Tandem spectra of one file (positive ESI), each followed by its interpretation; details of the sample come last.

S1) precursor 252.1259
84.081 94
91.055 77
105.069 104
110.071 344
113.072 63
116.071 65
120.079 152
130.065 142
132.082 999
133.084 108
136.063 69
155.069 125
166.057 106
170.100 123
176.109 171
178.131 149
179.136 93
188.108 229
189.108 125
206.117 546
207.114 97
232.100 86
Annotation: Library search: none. Formula: undetermined. By mass alone: 132.082 C9H10N+, 130.065 C9H8N+, 116.071 C5H10NO2+, 91.055 C7H7+, 84.081 C5H10N+. tR 83 s.

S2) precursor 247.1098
84.080 87 C5H10N+
86.098 214 C5H12N+
93.044 122 C5H5N2+
95.060 67 C5H7N2+
104.052 267 C4H10NS+
110.025 78
110.071 543
111.055 69 C5H7N2O+
111.071 60
116.071 999 C5H10NO2+
117.072 64
120.083 73 C5H14NS+
155.122 65
162.104 66
166.062 84
171.078 99 C7H11N2O3+
182.080 65 C9H12NO3+
183.118 115
199.106 188
217.109 67
235.117 87
247.114 60 C10H19N2O3S+ (precursor)
Annotation: [M+H]+ of C10H18N2O3S; a weak lead is Methionylproline, CSCCC(N)C(=O)N1CCCC1C(=O)O or something close to it. Likely class: Carboxylic acids and derivatives. A better scan would help confirm this. tR 91 s.
Possible structures for C10H18N2O3S [M+H]+ (probability): Methionylproline, CSCCC(N)C(=O)N1CCCC1C(=O)O, p=68% | none of these, p=32%

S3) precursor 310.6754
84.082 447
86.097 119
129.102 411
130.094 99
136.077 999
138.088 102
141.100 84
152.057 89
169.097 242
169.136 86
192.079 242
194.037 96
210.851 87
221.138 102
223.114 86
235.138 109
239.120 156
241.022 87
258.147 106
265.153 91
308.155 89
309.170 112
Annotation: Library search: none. Formula: undetermined. By mass alone: 86.097 C5H12N+, 84.082 C5H10N+. tR 92 s.

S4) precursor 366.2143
84.083 240
86.059 151
98.062 232
99.055 136 C4H7N2O+
110.071 999 C5H8N3+
129.068 153
129.106 235
136.072 425 C3H10N3O3+
138.066 228 C6H8N3O+
167.116 193
171.081 136 C12H11O+
178.135 561 C10H16N3+
195.111 260
196.113 183 C14H14N+
204.129 141
206.130 146 C11H16N3O+
215.152 151
223.155 532 C11H19N4O+
233.136 146
234.136 262 C11H16N5O+
235.119 195 C11H15N4O2+
327.971 151
Annotation: Best ion formula, uncertain: C17H28N5O4+. tR 92 s.
Possible structures for C17H27N5O4 [M+H]+ (probability): CCC(C)C(NC(=O)C(N)Cc1cnc[nH]1)C(=O)N1CCCC1C(=O)O, p=16% | CCC(C)C(N)C(=O)NC(Cc1cnc[nH]1)C(=O)N1CCCC1C(=O)O, p=10% | CC(C)CC(NC(=O)C(N)Cc1cnc[nH]1)C(=O)N1CCCC1C(=O)O, p=6% | CC(C)CC(NC(=O)C(Cc1cnc[nH]1)NC(=O)C1CCCN1)C(=O)O, p=5% | CC(C)CC(NC(=O)C1CCCN1C(=O)C(N)Cc1cnc[nH]1)C(=O)O, p=5% | none of these, p=58%

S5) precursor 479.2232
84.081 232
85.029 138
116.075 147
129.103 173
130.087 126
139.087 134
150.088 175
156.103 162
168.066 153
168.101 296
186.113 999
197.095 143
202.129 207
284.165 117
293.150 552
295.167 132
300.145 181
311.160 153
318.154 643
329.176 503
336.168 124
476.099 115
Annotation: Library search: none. Formula: undetermined. By mass alone: 130.087 C6H12NO2+, 85.029 C4H5O2+, 84.081 C5H10N+. tR 98 s.

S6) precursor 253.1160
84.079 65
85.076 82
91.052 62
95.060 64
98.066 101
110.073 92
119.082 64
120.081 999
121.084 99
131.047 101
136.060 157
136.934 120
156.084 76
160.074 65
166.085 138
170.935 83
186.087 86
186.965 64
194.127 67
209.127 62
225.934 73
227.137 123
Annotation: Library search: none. Formula: undetermined. By mass alone: 85.076 C4H9N2+. tR 102 s.

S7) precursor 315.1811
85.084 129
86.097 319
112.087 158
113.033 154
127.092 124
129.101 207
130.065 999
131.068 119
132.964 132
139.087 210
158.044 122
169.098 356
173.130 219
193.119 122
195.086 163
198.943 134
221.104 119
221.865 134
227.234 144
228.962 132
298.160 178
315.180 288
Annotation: Best ion formula, uncertain: C17H23N4O2+. A better scan would help confirm this. tR 105 s.

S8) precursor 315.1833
84.046 247 C4H6NO+
84.080 163 C5H10N+
112.079 150
112.113 144 C7H14N+
113.037 155
120.087 125
130.065 999 C9H8N+
131.068 155
132.082 286 C9H10N+
159.092 165 C10H11N2+
167.084 228
168.079 153
169.097 501 C8H13N2O2+
174.109 163
186.128 190 C13H16N+
194.935 136
198.123 136 C9H16N3O2+
202.122 125 C13H16NO+
207.090 130
298.161 205
299.158 134
315.183 209 C17H23N4O2+ (precursor)
Annotation: Ion C17H23N4O2+, likely [M+H]+ of C17H22N4O2; structure open. A better scan would help confirm this. tR 106 s.

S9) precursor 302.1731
84.083 113
86.061 178 C4H8NO+
86.098 751 C5H12N+
116.070 82 C5H10NO2+
127.090 85
128.105 75
129.103 143 C6H13N2O+
132.066 999 C5H10NO3+
132.100 112
133.068 113
143.077 61
143.117 439 C7H15N2O+
144.126 64
155.043 94
158.116 134
175.123 80 C11H15N2+
176.079 151
184.123 59
204.065 98
214.127 68
222.088 208 C10H12N3O3+
268.099 90
Annotation: Ion C13H24N3O5+, likely [M+H]+ of C13H23N3O5; structure open. A better scan would help confirm this. tR 108 s.
Possible structures for C13H23N3O5 [M+H]+ (probability): CC(C)CC(NC(=O)CN)C(=O)N1CC(O)CC1C(=O)O, p=16% | CCC(C)C(NC(=O)CN)C(=O)N1CC(O)CC1C(=O)O (in silico), p=3% | CC(C)CC(N)C(=O)NCC(=O)N1CC(O)CC1C(=O)O (in silico), p=3% | none of these, p=78%

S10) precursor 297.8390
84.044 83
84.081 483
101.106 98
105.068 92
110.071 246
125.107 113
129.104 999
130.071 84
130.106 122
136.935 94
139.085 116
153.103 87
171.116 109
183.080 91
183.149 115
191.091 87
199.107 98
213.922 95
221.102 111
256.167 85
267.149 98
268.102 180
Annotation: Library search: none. Formula: undetermined. By mass alone: 84.081 C5H10N+, 84.044 C4H6NO+. tR 108 s.

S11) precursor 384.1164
81.034 113 C5H5O+
84.046 85 C4H6NO+
84.082 98 C5H10N+
129.104 132
134.094 101
136.059 201
148.062 83 C6H6N5+
158.099 179
162.078 412 C7H8N5+
166.059 83
188.058 240 C8H6N5O+
189.060 99
192.051 344
206.067 196
209.094 91
215.136 83
234.061 201
236.133 120
252.073 999 C9H10N5O4+ from *n1cnc2c(NC(CC(=O)O)C(=O)O)ncnc21
253.084 177 C11H13N2O5+
254.075 126
286.149 94
Annotation: [M+H]+ of C14H17N5O8, probably S-N6-succinyladenosine, O=C(O)CC(Nc1ncnc2c1ncn2C1OC(CO)C(O)C1O)C(=O)O. tR 109 s.
Possible structures for C14H17N5O8 [M+H]+ (probability): S-N6-succinyladenosine, O=C(O)CC(Nc1ncnc2c1ncn2C1OC(CO)C(O)C1O)C(=O)O, p=80% | none of these, p=20%

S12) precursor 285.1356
83.059 104
84.080 99 C5H10N+
92.056 71
98.064 93
103.022 81
110.071 999 C5H8N3+
111.075 92
116.071 381 C5H10NO2+
120.081 399 C8H10N+
122.073 111
143.119 203
154.067 71
166.061 180 C7H8N3O2+
196.962 96
208.151 83
212.121 237
213.124 164
221.096 81
255.907 77
257.148 99
268.111 89 C15H14N3O2+
285.132 385 C15H17N4O2+ (precursor)
Annotation: Ion C15H17N4O2+, likely [M+H]+ of C15H16N4O2; structure open. A better scan would help confirm this. tR 115 s.
Possible structures for C15H16N4O2 [M+H]+ (probability): CYCLO(-HIS-PHE), O=C1NC(Cc2cnc[nH]2)C(=O)NC1Cc1ccccc1, p=32% | none of these, p=68%

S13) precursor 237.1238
84.082 235 C5H10N+
91.055 75 C7H7+
100.992 77
101.118 114
103.053 140 C8H7+
104.063 63
104.988 93
113.075 79
120.081 999 C8H10N+
133.085 102
140.082 75
142.944 75
150.993 81
162.076 104
167.920 130
170.134 91
176.130 69
178.919 79
183.917 79
203.949 73
209.101 99
220.889 75
Annotation: Ion C12H17N2O3+, likely [M+H]+ of C12H16N2O3; structure open. Likely class: Carboxylic acids and derivatives. tR 118 s.

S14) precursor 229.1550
84.043 46 C4H6NO+
85.041 51 C3H5N2O+
85.930 55
86.097 999 C5H12N+
93.068 45
97.973 51
100.939 64
112.990 45
113.022 55
114.109 48
116.071 394 C5H10NO2+
118.924 53
121.065 66 C8H9O+
124.014 73
141.103 143 C7H13N2O+
166.061 49
169.100 48
170.067 47
176.906 49
185.930 47
211.111 88
227.022 59
Annotation: Ion C11H21N2O3+, likely [M+H]+ of C11H20N2O3; structure open. Likely class: Carboxylic acids and derivatives. tR 119 s.
Possible structures for C11H20N2O3 [M+H]+ (probability): H-Ile-Pro-OH, CCC(C)C(N)C(=O)N1CCCC1C(=O)O, p=15% | Leucylproline, CC(C)CC(N)C(=O)N1CCCC1C(=O)O, p=11% | none of these, p=74%

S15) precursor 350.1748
84.043 90
101.071 105 C4H9N2O+
110.097 52 C7H12N+
116.073 57
120.083 171
128.108 119 C7H14NO+
129.102 70 C6H13N2O+
133.036 38
136.079 164 C5H14NOS+
146.061 47 C9H8NO+
147.118 36
150.059 44 C5H12NO2S+
150.917 37
155.117 120 C8H15N2O+
157.095 76
159.091 44 C10H11N2+
171.081 63 C12H11O+
173.128 999 C8H17N2O2+
174.132 39
188.073 42
198.145 37
249.132 45
Annotation: [M+H]+ of C14H27N3O5S; a weak lead is Thr-Val-Met, CSCCC(NC(=O)C(NC(=O)C(N)C(C)O)C(C)C)C(=O)O or something close to it. Likely class: Carboxylic acids and derivatives. tR 122 s.
Possible structures for C14H27N3O5S [M+H]+ (probability): Thr-Val-Met, CSCCC(NC(=O)C(NC(=O)C(N)C(C)O)C(C)C)C(=O)O, p=67% | none of these, p=33%

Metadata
Organism: Prevotella nigrescens
Mass spectrometer: maXis
Preparation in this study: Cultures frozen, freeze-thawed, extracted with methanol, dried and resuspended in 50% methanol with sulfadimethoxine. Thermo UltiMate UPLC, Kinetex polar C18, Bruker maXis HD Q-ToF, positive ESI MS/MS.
Extract: methanol
Method: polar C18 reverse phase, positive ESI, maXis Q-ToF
Time: 72 h anaerobic incubation
Material: bacterial culture
Medium: fecal culture medium with bile salts
Strain: Prevotella nigrescens CC14M
Project: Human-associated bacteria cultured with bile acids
